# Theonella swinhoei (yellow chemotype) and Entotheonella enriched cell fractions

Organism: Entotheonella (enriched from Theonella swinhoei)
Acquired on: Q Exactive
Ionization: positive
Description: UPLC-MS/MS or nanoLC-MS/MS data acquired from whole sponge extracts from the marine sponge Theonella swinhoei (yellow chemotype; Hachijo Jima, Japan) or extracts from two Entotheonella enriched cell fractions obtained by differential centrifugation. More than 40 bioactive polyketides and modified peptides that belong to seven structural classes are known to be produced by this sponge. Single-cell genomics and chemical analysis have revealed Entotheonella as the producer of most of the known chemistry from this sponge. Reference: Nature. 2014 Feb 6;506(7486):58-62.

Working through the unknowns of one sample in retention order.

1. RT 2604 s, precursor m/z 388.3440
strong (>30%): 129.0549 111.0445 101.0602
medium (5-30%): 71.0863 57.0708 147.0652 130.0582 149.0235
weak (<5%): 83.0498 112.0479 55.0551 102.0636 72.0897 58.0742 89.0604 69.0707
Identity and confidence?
Low-mass fragments fit 129.0549 C6H9O3+, 111.0445 C6H7O2+, 101.0602 C5H9O2+, 71.0863 C5H11+. Formula: undetermined. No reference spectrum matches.

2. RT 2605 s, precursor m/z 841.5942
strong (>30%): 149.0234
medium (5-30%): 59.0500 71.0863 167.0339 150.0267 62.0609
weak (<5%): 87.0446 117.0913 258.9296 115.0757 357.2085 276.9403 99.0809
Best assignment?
Low-mass fragments fit 71.0863 C5H11+, 62.0609 C2H8NO+, 59.0500 C3H7O+. Formula: undetermined. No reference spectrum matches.

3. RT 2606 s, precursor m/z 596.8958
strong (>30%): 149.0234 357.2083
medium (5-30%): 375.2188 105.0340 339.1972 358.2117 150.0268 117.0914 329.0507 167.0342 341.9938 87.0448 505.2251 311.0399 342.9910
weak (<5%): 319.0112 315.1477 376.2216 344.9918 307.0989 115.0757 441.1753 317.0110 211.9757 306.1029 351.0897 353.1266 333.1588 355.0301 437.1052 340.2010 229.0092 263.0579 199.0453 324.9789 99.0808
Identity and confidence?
Low-mass fragments fit 117.0914 C6H13O2+, 87.0448 C4H7O2+. Formula: undetermined. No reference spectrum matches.

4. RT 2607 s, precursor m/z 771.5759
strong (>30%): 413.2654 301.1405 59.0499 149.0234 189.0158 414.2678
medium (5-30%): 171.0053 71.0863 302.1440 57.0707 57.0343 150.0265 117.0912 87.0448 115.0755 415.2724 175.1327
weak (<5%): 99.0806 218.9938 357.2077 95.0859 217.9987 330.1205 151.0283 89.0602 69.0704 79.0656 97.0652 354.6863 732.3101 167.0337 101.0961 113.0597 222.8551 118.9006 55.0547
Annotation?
Low-mass fragments fit 117.0912 C6H13O2+, 115.0755 C6H11O2+, 87.0448 C4H7O2+, 71.0863 C5H11+, 59.0499 C3H7O+, 57.0707 C4H9+, 57.0343 C3H5O+. Formula: undetermined. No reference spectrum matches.

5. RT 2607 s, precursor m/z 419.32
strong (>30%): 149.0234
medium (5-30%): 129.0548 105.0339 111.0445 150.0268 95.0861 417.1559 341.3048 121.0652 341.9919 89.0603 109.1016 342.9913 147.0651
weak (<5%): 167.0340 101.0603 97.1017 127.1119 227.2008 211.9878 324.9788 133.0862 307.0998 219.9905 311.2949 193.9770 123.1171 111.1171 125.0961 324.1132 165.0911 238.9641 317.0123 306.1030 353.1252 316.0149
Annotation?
Low-mass fragments fit 129.0548 C6H9O3+, 121.0652 C8H9O+, 111.0445 C6H7O2+, 109.1016 C8H13+, 95.0861 C7H11+, 89.0603 C4H9O2+. Formula: undetermined. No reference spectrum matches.

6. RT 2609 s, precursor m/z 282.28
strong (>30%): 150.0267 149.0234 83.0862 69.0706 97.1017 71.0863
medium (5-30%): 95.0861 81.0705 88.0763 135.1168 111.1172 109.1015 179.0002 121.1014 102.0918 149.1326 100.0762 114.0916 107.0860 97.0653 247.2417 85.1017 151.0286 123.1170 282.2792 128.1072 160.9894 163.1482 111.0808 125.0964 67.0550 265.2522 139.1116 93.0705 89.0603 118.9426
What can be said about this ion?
Low-mass fragments fit 128.1072 C7H14NO+, 125.0964 C8H13O+, 123.1170 C9H15+, 114.0916 C6H12NO+, 111.1172 C8H15+, 111.0808 C7H11O+, 109.1015 C8H13+, 102.0918 C5H12NO+, 100.0762 C5H10NO+, 97.1017 C7H13+, 97.0653 C6H9O+, 95.0861 C7H11+, 88.0763 C4H10NO+, 85.1017 C6H13+, 83.0862 C6H11+, 81.0705 C6H9+, 71.0863 C5H11+, 69.0706 C5H9+, 67.0550 C5H7+. Formula: undetermined. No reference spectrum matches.

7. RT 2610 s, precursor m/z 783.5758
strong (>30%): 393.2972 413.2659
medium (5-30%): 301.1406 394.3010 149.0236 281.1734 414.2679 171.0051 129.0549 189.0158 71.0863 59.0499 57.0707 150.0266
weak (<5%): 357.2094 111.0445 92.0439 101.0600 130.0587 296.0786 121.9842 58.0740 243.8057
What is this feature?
Low-mass fragments fit 129.0549 C6H9O3+, 71.0863 C5H11+, 59.0499 C3H7O+, 57.0707 C4H9+. Formula: undetermined. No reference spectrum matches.

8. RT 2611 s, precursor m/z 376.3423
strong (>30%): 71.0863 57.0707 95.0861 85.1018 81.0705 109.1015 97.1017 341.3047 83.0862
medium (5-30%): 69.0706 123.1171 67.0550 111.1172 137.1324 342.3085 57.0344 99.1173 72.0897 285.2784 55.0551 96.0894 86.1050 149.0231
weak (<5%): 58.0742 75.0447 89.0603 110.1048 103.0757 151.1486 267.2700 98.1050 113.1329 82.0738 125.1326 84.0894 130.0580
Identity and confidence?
Low-mass fragments fit 123.1171 C9H15+, 111.1172 C8H15+, 109.1015 C8H13+, 99.1173 C7H15+, 97.1017 C7H13+, 95.0861 C7H11+, 85.1018 C6H13+, 83.0862 C6H11+, 81.0705 C6H9+, 71.0863 C5H11+, 69.0706 C5H9+, 67.0550 C5H7+, 55.0551 C4H7+. Formula: undetermined. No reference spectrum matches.

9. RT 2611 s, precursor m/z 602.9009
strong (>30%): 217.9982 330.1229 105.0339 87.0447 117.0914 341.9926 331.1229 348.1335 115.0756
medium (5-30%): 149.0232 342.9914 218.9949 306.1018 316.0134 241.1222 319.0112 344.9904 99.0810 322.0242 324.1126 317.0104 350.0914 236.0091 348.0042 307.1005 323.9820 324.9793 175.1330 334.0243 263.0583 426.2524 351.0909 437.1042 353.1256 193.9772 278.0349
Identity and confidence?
Low-mass fragments fit 117.0914 C6H13O2+, 115.0756 C6H11O2+, 99.0810 C6H11O+, 87.0447 C4H7O2+. Formula: undetermined. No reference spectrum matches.

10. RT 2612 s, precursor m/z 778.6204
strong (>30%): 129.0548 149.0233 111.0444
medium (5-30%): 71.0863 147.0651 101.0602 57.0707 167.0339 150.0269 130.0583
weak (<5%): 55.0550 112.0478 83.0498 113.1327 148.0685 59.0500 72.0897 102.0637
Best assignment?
Low-mass fragments fit 129.0548 C6H9O3+, 111.0444 C6H7O2+, 101.0602 C5H9O2+, 71.0863 C5H11+, 57.0707 C4H9+. Formula: undetermined. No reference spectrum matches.

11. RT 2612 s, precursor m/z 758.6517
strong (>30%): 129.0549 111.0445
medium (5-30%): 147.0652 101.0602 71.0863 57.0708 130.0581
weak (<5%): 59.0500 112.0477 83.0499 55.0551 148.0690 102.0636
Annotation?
Low-mass fragments fit 129.0549 C6H9O3+, 111.0445 C6H7O2+, 101.0602 C5H9O2+, 71.0863 C5H11+. Formula: undetermined. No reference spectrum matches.

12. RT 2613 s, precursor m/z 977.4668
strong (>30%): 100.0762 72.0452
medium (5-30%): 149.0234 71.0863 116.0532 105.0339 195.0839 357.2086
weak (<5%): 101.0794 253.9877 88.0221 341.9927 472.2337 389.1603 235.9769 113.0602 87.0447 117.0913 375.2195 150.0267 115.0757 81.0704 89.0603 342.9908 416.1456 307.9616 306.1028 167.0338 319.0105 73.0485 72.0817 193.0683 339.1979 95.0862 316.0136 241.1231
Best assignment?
Low-mass fragments fit 100.0762 C5H10NO+, 72.0452 C3H6NO+, 71.0863 C5H11+. Formula: undetermined. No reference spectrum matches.

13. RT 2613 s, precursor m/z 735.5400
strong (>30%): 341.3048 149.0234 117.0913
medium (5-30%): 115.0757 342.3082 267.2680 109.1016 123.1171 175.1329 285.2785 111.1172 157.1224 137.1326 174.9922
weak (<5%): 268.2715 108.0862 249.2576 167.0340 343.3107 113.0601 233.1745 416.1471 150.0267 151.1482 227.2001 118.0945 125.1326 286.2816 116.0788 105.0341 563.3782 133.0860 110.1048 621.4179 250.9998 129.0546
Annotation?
Low-mass fragments fit 137.1326 C10H17+, 123.1171 C9H15+, 117.0913 C6H13O2+, 115.0757 C6H11O2+, 111.1172 C8H15+, 109.1016 C8H13+. Formula: undetermined. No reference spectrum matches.

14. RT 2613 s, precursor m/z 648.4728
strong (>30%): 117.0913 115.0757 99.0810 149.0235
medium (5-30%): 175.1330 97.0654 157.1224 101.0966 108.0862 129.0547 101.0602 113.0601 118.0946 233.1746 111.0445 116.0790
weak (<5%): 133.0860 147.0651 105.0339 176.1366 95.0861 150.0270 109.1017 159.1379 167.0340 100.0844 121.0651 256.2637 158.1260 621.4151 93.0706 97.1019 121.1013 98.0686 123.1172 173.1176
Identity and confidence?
Low-mass fragments fit 117.0913 C6H13O2+, 115.0757 C6H11O2+, 113.0601 C6H9O2+, 111.0445 C6H7O2+, 101.0966 C6H13O+, 101.0602 C5H9O2+, 99.0810 C6H11O+, 97.0654 C6H9O+. Formula: undetermined. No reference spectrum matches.

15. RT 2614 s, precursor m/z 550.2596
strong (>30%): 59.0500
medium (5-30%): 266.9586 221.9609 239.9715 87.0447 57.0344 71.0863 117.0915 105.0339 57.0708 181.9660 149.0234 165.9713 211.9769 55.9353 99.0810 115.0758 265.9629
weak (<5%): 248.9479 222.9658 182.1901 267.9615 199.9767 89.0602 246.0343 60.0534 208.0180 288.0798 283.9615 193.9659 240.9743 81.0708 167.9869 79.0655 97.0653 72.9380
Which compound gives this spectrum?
Low-mass fragments fit 117.0915 C6H13O2+, 115.0758 C6H11O2+, 99.0810 C6H11O+, 87.0447 C4H7O2+, 71.0863 C5H11+. Formula: undetermined. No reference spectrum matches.

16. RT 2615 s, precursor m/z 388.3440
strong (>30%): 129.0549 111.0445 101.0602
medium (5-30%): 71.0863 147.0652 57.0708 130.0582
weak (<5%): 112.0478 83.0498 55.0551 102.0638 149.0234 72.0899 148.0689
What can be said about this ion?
Low-mass fragments fit 129.0549 C6H9O3+, 111.0445 C6H7O2+, 101.0602 C5H9O2+, 71.0863 C5H11+. Formula: undetermined. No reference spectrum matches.
